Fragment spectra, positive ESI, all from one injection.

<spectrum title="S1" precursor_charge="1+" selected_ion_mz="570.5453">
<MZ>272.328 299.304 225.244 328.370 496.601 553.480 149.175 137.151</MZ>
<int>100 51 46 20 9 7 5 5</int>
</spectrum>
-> Tentative composition C35H72NO4+. A better scan would help confirm this. RT = 1363 s

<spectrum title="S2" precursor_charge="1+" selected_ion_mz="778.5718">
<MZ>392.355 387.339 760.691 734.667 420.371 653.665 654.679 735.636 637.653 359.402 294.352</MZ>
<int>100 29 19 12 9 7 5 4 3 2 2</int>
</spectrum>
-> The ion is C45H81NO7P+. A better scan would help confirm this. (p = 0.98). RT = 1351 s

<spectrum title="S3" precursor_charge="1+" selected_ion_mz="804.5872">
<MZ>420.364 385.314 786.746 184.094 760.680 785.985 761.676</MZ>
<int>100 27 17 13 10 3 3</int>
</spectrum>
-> The ion is C47H83NO7P+. A better scan would help confirm this. RT = 1371 s

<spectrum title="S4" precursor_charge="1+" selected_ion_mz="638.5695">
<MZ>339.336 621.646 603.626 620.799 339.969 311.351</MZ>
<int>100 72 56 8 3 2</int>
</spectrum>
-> The ion is C39H76NO5+. A better scan would help confirm this. Much of the strong signal is not assigned to this ion. RT = 1403 s

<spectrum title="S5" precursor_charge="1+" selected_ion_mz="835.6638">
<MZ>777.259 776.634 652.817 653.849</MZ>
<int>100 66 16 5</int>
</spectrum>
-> The ion is C47H93N2NaO6P+. A better scan would help confirm this. Much of the strong signal is not assigned to this ion. RT = 1390 s

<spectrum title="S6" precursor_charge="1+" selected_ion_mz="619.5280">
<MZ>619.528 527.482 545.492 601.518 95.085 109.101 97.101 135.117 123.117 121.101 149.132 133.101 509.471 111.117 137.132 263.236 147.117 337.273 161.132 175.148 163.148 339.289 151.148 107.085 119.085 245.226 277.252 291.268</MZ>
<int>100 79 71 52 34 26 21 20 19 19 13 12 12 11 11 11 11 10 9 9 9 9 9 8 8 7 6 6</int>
<annotation>"C39H71O5+ (precursor)" "C36H63O2+" "C36H65O3+" "C39H69O4+" "C7H11+" "C8H13+" "C7H13+" "C10H15+" "C9H15+" "C9H13+" "C11H17+" "C10H13+" "C36H61O+" "C8H15+" "C10H17+" "C18H31O+" "C11H15+" "C21H37O3+" "C12H17+" "C13H19+" "C12H19+" "C21H39O3+" "C11H19+" "C8H11+" "C9H11+" "C18H29+" "C19H33O+" "C20H35O+"</annotation>
</spectrum>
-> C39H71O5+; most likely C39H70O5 as [M+H]+. No structure assigned. (p = 0.85). RT = 1356 s

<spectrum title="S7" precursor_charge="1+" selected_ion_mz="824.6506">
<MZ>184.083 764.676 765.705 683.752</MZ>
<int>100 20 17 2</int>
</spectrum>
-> The ion is C48H91NO7P+. A better scan would help confirm this. RT = 1387 s

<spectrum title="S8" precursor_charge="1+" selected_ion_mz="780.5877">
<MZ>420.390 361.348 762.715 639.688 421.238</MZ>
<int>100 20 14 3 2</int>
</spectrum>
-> Tentative composition C45H83NO7P+. RT = 1386 s

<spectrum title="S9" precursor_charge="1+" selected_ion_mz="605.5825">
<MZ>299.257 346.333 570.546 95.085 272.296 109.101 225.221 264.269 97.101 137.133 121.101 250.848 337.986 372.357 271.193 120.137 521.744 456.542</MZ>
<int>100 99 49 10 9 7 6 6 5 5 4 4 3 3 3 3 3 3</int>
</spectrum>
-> Losses from the precursor: H2O + NH3 to 570.546. By mass alone: 109.101 C8H13+, 95.085 C7H11+. No formula scored well. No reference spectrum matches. RT = 1363 s

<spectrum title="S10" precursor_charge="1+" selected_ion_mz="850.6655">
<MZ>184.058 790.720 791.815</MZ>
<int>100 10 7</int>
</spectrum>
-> Tentative composition C50H93NO7P+. A better scan would help confirm this. RT = 1384 s

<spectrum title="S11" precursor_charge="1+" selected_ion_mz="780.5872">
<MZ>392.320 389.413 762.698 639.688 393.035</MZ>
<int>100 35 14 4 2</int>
<annotation>"" "C28H53+" "" "" ""</annotation>
</spectrum>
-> Tentative composition C45H83NO7P+. (p = 0.64). RT = 1368 s

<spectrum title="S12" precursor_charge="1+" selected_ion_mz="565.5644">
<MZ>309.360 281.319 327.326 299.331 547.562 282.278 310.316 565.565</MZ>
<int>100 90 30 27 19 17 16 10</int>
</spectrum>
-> The ion is C36H73N2O2+. A better scan would help confirm this. RT = 1374 s

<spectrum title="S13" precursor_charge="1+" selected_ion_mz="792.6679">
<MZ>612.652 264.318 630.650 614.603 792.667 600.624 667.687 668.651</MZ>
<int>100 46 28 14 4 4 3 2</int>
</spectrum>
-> The ion is C48H90NO7+. A better scan would help confirm this. RT = 1410 s

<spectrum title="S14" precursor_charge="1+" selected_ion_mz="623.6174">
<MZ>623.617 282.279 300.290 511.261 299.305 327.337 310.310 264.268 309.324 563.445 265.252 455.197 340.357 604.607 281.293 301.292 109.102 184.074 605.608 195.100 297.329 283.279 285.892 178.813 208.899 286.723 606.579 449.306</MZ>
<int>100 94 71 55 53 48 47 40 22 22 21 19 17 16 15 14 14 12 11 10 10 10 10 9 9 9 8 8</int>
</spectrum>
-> Likely inorganic or metal-containing ion. A better scan would help confirm this. (p = 0.78). RT = 1376 s

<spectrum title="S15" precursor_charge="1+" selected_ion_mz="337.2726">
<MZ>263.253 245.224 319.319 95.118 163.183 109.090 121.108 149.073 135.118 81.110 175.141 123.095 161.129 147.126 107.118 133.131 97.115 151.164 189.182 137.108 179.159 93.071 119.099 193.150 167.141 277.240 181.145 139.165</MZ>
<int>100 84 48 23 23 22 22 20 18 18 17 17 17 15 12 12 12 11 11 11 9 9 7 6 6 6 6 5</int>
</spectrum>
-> Tentative composition C21H37O3+. A better scan would help confirm this. RT = 1353 s

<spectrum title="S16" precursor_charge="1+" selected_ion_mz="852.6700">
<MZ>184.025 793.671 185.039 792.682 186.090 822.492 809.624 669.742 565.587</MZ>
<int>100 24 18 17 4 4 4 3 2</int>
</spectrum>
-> Tentative composition C50H93NO7P+. The selected precursor is its M+2 isotope peak. RT = 1378 s

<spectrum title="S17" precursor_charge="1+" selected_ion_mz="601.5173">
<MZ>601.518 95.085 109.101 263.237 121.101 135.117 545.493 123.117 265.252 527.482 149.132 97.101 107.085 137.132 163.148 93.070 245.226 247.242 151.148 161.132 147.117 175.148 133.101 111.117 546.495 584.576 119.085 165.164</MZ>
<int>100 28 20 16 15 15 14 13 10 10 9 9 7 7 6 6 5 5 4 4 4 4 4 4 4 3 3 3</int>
<annotation>"C39H69O4+ (precursor)" "C7H11+" "C8H13+" "C18H31O+" "C9H13+" "C10H15+" "C36H65O3+" "C9H15+" "C18H33O+" "C36H63O2+" "C11H17+" "C7H13+" "C8H11+" "C10H17+" "C12H19+" "C7H9+" "C18H29+" "C18H31+" "C11H19+" "C12H17+" "C11H15+" "C13H19+" "C10H13+" "C8H15+" "" "" "C9H11+" "C12H21+"</annotation>
</spectrum>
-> Tentative composition C39H69O4+. (p = 0.85). RT = 1350 s

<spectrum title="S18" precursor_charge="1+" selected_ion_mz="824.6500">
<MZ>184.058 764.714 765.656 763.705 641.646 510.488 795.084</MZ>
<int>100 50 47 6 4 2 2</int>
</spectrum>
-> Tentative composition C48H91NO7P+. A better scan would help confirm this. RT = 1360 s

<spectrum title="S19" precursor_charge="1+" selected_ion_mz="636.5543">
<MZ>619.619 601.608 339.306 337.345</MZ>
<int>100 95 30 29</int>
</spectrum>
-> Likely inorganic or metal-containing ion. (p = 0.80). RT = 1350 s

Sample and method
Instrument: LTQ Velos ETD
Run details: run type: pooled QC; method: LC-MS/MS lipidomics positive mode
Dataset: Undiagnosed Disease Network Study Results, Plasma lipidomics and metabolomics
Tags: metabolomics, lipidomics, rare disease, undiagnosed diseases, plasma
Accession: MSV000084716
